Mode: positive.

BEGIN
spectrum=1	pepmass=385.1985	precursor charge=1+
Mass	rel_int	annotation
163.037	16	C7H8NaO3+
245.151	44	C14H22NaO2+ (C7H8O3 lost)
246.155	4
385.198	100	C21H30NaO5+ precursor
END
C21H30NaO5+; most likely C21H30O5 as [M+Na]+. No structure assigned. (p = 0.72). Elutes at 5.4 min.
Structure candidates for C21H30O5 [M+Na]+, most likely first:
- Talarolutin A, CC1CC(=O)C2=C(O1)OC1(C)CCC3C(C)(C)C(O)CC(=O)C3(C)C1C2: 0.06
- CC1CC(=O)C2=C(O1)OC1(C)CCC3(O)C(C)(C)CCC(=O)C3(C)C1C2: 0.04
- other: 0.90

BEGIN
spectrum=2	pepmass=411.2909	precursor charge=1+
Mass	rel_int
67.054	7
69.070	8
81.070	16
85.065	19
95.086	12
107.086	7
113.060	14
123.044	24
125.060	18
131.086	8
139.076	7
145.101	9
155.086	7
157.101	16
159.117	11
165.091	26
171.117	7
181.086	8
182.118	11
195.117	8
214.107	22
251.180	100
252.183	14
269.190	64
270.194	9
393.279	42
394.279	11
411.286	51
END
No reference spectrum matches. No confident formula. Fragments with one fitting formula: 171.117 C13H15+, 165.091 C10H13O2+, 159.117 C12H15+, 157.101 C12H13+, 155.086 C12H11+, 145.101 C11H13+, 139.076 C8H11O2+, 131.086 C10H11+, 125.060 C7H9O2+, 123.044 C7H7O2+, 113.060 C6H9O2+, 107.086 C8H11+, 95.086 C7H11+, 85.065 C5H9O+, 81.070 C6H9+, 69.070 C5H9+, 67.054 C5H7+. Elutes at 5.4 min.

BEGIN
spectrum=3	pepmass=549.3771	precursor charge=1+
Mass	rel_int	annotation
81.070	1
133.101	2	C10H13+
134.104	1
142.027	1
165.089	1
191.107	1
225.110	17	C10H18NaO4+
226.113	3
241.105	2	C10H18NaO5+
267.175	1	C19H23O+
269.190	1	C19H25O+
285.185	9	C19H25O2+
286.188	6
287.193	1
347.256	14	C20H36NaO3+
348.259	1
409.275	1
410.277	1
427.283	1
445.271	1
513.081	1
513.284	1
514.288	1
531.293	1
531.364	1	C30H52NaO6+ (H2O lost)
532.299	2
549.376	100	C30H54NaO7+ precursor
END
Tentative composition C30H54NaO7+. (p = 0.51). Elutes at 5.6 min.

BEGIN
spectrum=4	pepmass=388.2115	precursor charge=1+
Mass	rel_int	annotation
81.070	19	C6H9+
95.086	17	C7H11+
107.086	19	C8H11+
138.055	22	C7H8NO2+
144.066	18	C6H10NO3+
152.071	21	C8H10NO2+
159.117	16	C12H15+
161.096	18	C11H13O+
163.037	19
163.148	18	C12H19+
164.040	18
173.133	35	C13H17+
180.066	26	C9H10NO3+
191.107	41	C12H15O2+ (C10H15NO3 lost)
199.148	46	C15H19+ (C7H11NO5 lost)
219.063	23
225.164	24	C17H21+ (C5H9NO5 lost)
245.152	34
246.155	41
247.157	51	C15H21NO2+•
267.175	16	C19H23O+ (C3H7NO4 lost)
285.185	26	C19H25O2+ (C3H5NO3 lost)
298.180	27	C19H24NO2+ (C3H6O3 lost)
324.196	24	C21H26NO2+ (CH2O2 + H2O lost)
342.207	63	C21H28NO3+ (CH2O2 lost)
345.167	37
370.204	19
388.210	100	C22H30NO5+ precursor
END
C22H30NO5+; most likely C22H29NO5 as [M+H]+. No structure assigned. This scan alone may not settle the call. (p = 0.76). Elutes at 5.4 min.

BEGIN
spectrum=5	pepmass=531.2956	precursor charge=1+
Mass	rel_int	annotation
95.049	5	C6H7O+
97.065	2
107.086	3
113.060	3
131.086	3
133.101	33	C10H13+
161.096	2
191.107	4
214.159	7
249.164	3
267.175	8	C19H23O+
269.190	4	C19H25O+
285.185	100	C19H25O2+
286.188	11
313.216	2
409.273	14	C27H37O3+ (C3H6O5 lost)
410.277	3
513.285	6	C30H41O7+ (H2O lost)
531.296	3	C30H43O8+ precursor
END
Tentative composition C30H43O8+. This scan alone may not settle the call. (p = 0.76). Elutes at 5.6 min.

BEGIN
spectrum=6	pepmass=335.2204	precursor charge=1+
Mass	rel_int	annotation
81.070	4	C6H9+
93.070	4	C7H9+
95.086	4	C7H11+
107.086	3	C8H11+
109.101	3	C8H13+
121.101	3	C9H13+
123.044	12	C7H7O2+
154.050	6
163.112	4	C11H15O+ (C7H17NaO3 lost)
177.091	68	C11H13O2+ (C7H19NaO2 lost)
178.095	4
183.102	9	C10H15O3+ (C8H17NaO lost)
195.101	12	C11H15O3+ (C7H17NaO lost)
198.112	8
210.113	3
229.959	4
238.972	3
257.081	5
270.042	3
271.045	7
273.185	11
288.052	4
289.056	8
293.058	3
294.061	12
312.072	3
317.175	8
335.220	100	C18H32NaO4+ precursor
END
C18H32NaO4+; most likely C18H32O4 as [M+Na]+. No structure assigned. This scan alone may not settle the call. (p = 0.85). Elutes at 5.6 min.

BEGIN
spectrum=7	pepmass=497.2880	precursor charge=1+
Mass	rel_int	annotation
67.054	2	C5H7+
81.070	3	C6H9+
95.049	5	C6H7O+
95.086	2	C7H11+
97.065	2	C6H9O+
107.086	2	C8H11+
109.101	2	C8H13+
113.060	4	C6H9O2+
119.086	1	C9H11+
121.101	2	C9H13+
133.101	2	C10H13+
145.101	2	C11H13+
155.086	2	C12H11+
157.101	3	C12H13+
159.117	2	C12H15+
171.116	1	C13H15+
195.102	2	C11H15O3+
251.180	25	C19H23+
252.184	4
269.190	4	C19H25O+
279.211	1	C21H27+
371.219	21	C21H32NaO4+ (C7H10O2 lost)
372.223	2
375.268	3	C27H35O+ (CH7NaO5 lost)
387.214	3	C21H32NaO5+ (C7H10O lost)
393.281	2
479.280	4
497.288	100	C28H42NaO6+ precursor
END
Tentative composition C28H42NaO6+. This scan alone may not settle the call. (p = 0.79). Elutes at 5.6 min.

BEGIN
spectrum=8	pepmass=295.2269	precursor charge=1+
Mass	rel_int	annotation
67.054	45	C5H7+
69.070	17	C5H9+
71.086	47	C5H11+
79.054	16	C6H7+
81.070	52	C6H9+
83.086	42	C6H11+
93.070	25	C7H9+
95.086	33	C7H11+
99.080	59	C6H11O+ (C12H20O2 lost)
105.070	14	C8H9+ (C10H22O3 lost)
107.086	20	C8H11+ (C10H20O3 lost)
109.101	17	C8H13+ (C10H18O3 lost)
111.081	20	C7H11O+ (C11H20O2 lost)
119.086	15	C9H11+ (C9H20O3 lost)
121.101	30	C9H13+ (C9H18O3 lost)
133.101	16	C10H13+ (C8H18O3 lost)
135.117	22	C10H15+ (C8H16O3 lost)
145.101	21	C11H13+ (C7H18O3 lost)
147.068	18
147.117	20	C11H15+ (C7H16O3 lost)
149.132	15	C11H17+ (C7H14O3 lost)
151.112	47	C10H15O+ (C8H16O2 lost)
161.132	27	C12H17+ (C6H14O3 lost)
163.112	26	C11H15O+ (C7H16O2 lost)
175.096	20
179.143	16	C12H19O+ (C6H12O2 lost)
259.206	29	C18H27O+ (2 H2O lost)
277.216	100	C18H29O2+ (H2O lost)
END
A weak lead: FA 18:3;O, C18H30O3, [M+H]+. (p = 0.54). Elutes at 5.2 min.

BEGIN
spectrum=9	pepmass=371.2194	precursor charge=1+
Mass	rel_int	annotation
57.070	1
71.086	1
101.060	2	C5H9O2+
111.044	2	C6H7O2+
129.055	4	C6H9O3+
138.055	1
147.065	4	C6H11O4+
163.037	38	C7H8NaO3+
163.074	2
164.040	2
231.172	23	C14H24NaO+ (C7H8O3 lost)
232.175	2
251.179	1
269.190	2	C19H25O+ (C2H7NaO3 lost)
371.219	100	C21H32NaO4+ precursor
END
C21H32NaO4+; most likely C21H32O4 as [M+Na]+. No structure assigned. (p = 0.88). Elutes at 5.5 min.
Structure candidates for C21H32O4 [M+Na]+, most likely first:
- ACTG toxin B, CC(C)=CCC=C(C)C1CCC(C)(O)C1CC1=C(O)CCC(O)C1=O: 0.06
- CC(C)=CCCC(C)C1(O)CCC2(C)OC3=C(CC21)C(=O)C(O)CC3: 0.06
- Tricycloalternarene I, CC(C)=CCCC(C)(O)C1CCC2(C)OC3=C(CC12)C(=O)C(O)CC3: 0.04
- other: 0.84

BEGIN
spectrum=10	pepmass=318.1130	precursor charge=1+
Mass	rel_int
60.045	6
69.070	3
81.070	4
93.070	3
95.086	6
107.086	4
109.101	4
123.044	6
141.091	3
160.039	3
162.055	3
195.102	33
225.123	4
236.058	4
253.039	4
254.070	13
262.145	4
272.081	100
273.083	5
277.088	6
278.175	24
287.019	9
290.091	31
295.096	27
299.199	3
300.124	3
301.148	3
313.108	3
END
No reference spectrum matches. No confident formula. Fragments with one fitting formula: 123.044 C7H7O2+, 95.086 C7H11+, 60.045 C2H6NO+. Elutes at 5.3 min.

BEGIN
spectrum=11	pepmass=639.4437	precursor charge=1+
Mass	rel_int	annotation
70.065	7	C4H8N+
100.112	55	C6H14N+
114.055	7	C5H8NO2+
137.060	8	C8H9O2+
143.082	9	C6H11N2O2+
163.075	23	C10H11O2+
194.118	59	C11H16NO2+
197.081	13	C10H13O4+
211.144	14	C11H19N2O2+
212.128	25	C11H18NO3+
224.165	7	C13H22NO2+
255.171	12	C13H23N2O3+
257.150	7	C12H21N2O4+
283.167	23	C15H19N6+
325.212	10	C17H29N2O4+
326.208	8	C16H28N3O4+
368.254	29	C19H34N3O4+
396.251	12
419.174	9
420.181	15
439.292	48	C22H39N4O5+
440.294	8
453.307	13	C23H41N4O5+ (C9H18N2O2 lost)
467.287	17	C23H39N4O6+ (C9H20N2O lost)
481.301	15	C24H41N4O6+ (C8H18N2O lost)
566.390	34	C29H52N5O6+ (C3H7NO lost)
594.386	100	C30H52N5O7+ (C2H7N lost)
595.390	24
END
Tentative composition C32H59N6O7+. Another ion of the same compound would help confirm this. (p = 0.55). Elutes at 5.6 min.

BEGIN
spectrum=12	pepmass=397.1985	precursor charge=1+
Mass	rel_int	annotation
81.070	2	C6H9+
84.044	1
105.070	2	C8H9+
109.065	1	C7H9O+
119.086	2	C9H11+
138.055	1
159.117	2	C12H15+
161.132	3	C12H17+
166.086	2
173.132	2	C13H17+
177.052	30	C8H10NaO3+
178.056	2
187.112	1	C13H15O+
187.148	1	C14H19+
188.055	1
192.102	2
201.164	1	C15H21+ (C7H9NaO5 lost)
210.113	5
218.079	1
227.180	2	C17H23+ (C5H7NaO5 lost)
243.136	25	C14H20NaO2+ (C8H10O3 lost)
244.139	3
255.175	2	C18H23O+ (C4H7NaO4 lost)
336.196	2
354.207	2
370.238	5
380.221	2
397.198	100	C22H30NaO5+ precursor
END
C22H30NaO5+; most likely C22H30O5 as [M+Na]+. No structure assigned. (p = 0.88). Elutes at 5.6 min.

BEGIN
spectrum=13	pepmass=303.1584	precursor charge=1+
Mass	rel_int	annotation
67.054	3	C5H7+
69.070	9	C5H9+
81.070	6	C6H9+
93.070	5	C7H9+
95.086	4	C7H11+
105.070	2	C8H9+ (C10H14O4 lost)
107.086	3	C8H11+ (C10H12O4 lost)
109.101	4	C8H13+ (C10H10O4 lost)
113.060	26	C6H9O2+ (C12H14O2 lost)
122.081	3
133.101	4	C10H13+ (C8H10O4 lost)
135.117	4	C10H15+ (C8H8O4 lost)
153.019	3	C7H5O4+ (C11H18 lost)
153.055	3	C8H9O3+ (C10H14O lost)
155.034	4	C7H7O4+ (C11H16 lost)
162.055	33
163.059	7
163.112	9	C11H15O+ (C7H8O3 lost)
181.050	21	C9H9O4+ (C9H14 lost)
207.065	3	C11H11O4+ (C7H12 lost)
221.119	2
225.127	3	C16H17O+ (C2H6O3 lost)
234.089	3
247.097	3	C14H15O4+ (C4H8 lost)
248.104	26	C14H16O4+•
249.109	3
285.076	5
303.159	100	C18H23O4+ precursor
END
C18H23O4+; most likely C18H22O4 as [M+H]+. No structure assigned. (p = 0.83). Elutes at 5.6 min.
Structure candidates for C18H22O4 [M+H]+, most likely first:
- Solanapyrone A, COc1cc(C2C(C)C=CC3CCCCC32)oc(=O)c1C=O: 0.15
- prosolanapyrone III, CC=CC=CCCCCC=Cc1cc(OC)c(C=O)c(=O)o1: 0.10
- C=C1CCC(=C(C)C)CC1CC1=C(O)C(=O)C(OC)=CC1=O: 0.04
- other: 0.71

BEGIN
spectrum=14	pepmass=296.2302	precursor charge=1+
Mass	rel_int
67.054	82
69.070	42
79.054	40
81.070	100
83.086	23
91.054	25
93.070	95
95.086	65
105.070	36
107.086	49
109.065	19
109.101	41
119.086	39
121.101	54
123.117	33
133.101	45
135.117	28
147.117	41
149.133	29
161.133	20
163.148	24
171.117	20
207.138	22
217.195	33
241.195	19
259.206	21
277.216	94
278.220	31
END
Composition C18H31O3+; not identified further. What was isolated is the M+1 isotope of that ion. (p = 0.95). Elutes at 5.4 min.

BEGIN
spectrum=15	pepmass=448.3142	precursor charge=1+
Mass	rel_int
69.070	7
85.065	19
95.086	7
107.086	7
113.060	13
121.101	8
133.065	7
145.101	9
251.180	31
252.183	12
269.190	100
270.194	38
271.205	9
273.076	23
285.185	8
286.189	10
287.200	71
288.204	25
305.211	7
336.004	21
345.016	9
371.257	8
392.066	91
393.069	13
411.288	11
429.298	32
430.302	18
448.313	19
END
Tentative composition C27H43O5+. What was isolated is the M+1 isotope of that ion. Elutes at 5.4 min.

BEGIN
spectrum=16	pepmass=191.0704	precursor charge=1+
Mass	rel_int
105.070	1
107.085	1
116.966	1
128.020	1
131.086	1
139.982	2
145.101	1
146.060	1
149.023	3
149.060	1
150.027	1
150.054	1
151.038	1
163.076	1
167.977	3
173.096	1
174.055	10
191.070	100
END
Composition C11H11O3+; not identified further. This scan alone may not settle the call. Elutes at 5.3 min.

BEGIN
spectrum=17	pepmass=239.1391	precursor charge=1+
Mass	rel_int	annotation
109.065	2
125.023	4	C6H5O3+ (C6H14N2 lost)
125.060	3
137.060	5	C8H9O2+ (C4H10N2O lost)
139.039	4
139.075	3
142.050	5	C6H8NO3+ (C6H11N lost)
153.091	11	C9H13O2+ (C3H6N2O lost)
180.102	3
181.086	6	C10H13O3+ (C2H6N2 lost)
197.081	16
198.087	4
198.112	100	C10H16NO3+ (C2H3N lost)
199.116	6
END
Tentative composition C12H19N2O3+. (p = 0.87). Elutes at 5.6 min.

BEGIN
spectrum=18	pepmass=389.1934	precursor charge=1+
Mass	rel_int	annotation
69.034	1	C4H5O+
81.070	1	C6H9+
95.086	1
107.085	1
109.065	1
109.101	1
111.081	2	C7H11O+
123.044	1
137.060	1	C8H9O2+
152.070	1
163.075	1	C10H11O2+
165.055	1	C9H9O3+
165.090	1
173.133	1	C13H17+
177.089	1
180.066	1
199.148	1	C15H19+ (C5H11NaO6 lost)
205.084	1	C10H14NaO3+ (C10H16O3 lost)
207.100	1	C10H16NaO3+ (C10H14O3 lost)
211.060	9	C10H11O5+ (C10H19NaO lost)
212.064	1
249.109	1	C12H18NaO4+ (C8H12O2 lost)
329.102	1
342.207	1
345.167	18	C18H26NaO5+ (C2H4O lost)
346.171	2
357.097	3
389.193	100	C20H30NaO6+ precursor
END
C20H30NaO6+; most likely C20H30O6 as [M+Na]+. No structure assigned. (p = 0.84). Elutes at 5.3 min.

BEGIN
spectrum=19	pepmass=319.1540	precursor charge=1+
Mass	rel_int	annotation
60.045	5
79.054	2	C6H7+
81.070	1	C6H9+
93.070	1	C7H9+
95.049	1	C6H7O+
95.086	1	C7H11+
135.117	1	C10H15+ (C8H8O5 lost)
162.055	5
171.029	3	C7H7O5+ (C11H16 lost)
177.091	1	C11H13O2+ (C7H10O3 lost)
179.034	4	C9H7O4+ (C9H16O lost)
179.107	1	C11H15O2+ (C7H8O3 lost)
197.045	11	C9H9O5+ (C9H14 lost)
219.066	1	C12H11O4+ (C6H12O lost)
229.159	2	C16H21O+ (C2H2O4 lost)
245.081	2	C14H13O4+ (C4H10O lost)
246.089	10	C14H14O4+•
247.093	1
257.154	7	C17H21O2+ (CH2O3 lost)
264.099	2	C14H16O5+•
272.081	4
273.084	1
278.175	12
283.133	2	C18H19O3+ (2 H2O lost)
290.091	1
301.143	14	C18H21O4+ (H2O lost)
302.143	2
319.154	100	C18H23O5+ precursor
END
C18H23O5+; most likely C18H22O5 as [M+H]+. No structure assigned. (p = 0.90). Elutes at 5.6 min.

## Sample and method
Organism: Alternaria
Instrument: Q Exactive
Method: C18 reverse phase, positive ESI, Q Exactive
Time: 3 weeks
Material: fungal culture extract
Extract: ethyl acetate
Data set: Chemical and Genetic Fungal Diversity
